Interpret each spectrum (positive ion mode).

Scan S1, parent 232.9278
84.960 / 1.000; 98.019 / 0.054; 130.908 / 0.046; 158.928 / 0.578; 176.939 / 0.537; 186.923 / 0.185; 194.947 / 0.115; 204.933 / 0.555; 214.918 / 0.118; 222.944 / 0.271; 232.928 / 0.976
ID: Reads as inorganic or metal-containing ion. (p = 0.80). It comes off at 118 s.

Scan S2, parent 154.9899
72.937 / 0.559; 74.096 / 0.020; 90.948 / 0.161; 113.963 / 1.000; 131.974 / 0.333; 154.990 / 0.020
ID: Reads as inorganic or metal-containing ion. (p = 0.80). It comes off at 117 s.

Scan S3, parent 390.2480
102.091 / 1.000 C5H12NO+; 123.117 / 0.105 C9H15+; 128.107 / 0.062 C7H14NO+; 245.994 / 0.052; 387.724 / 0.050; 390.247 / 0.348 C19H36NO7+ precursor
ID: Ion formula probably C19H36NO7+. A better scan would help confirm this. (p = 0.69). It comes off at 123 s.

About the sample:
Acquired on: Q Exactive
Study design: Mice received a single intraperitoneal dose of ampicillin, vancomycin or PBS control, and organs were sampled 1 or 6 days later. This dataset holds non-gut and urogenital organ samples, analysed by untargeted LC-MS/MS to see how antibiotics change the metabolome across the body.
Sample: run type: blank
Data set: ABX 3D Mouse Plates 22-28
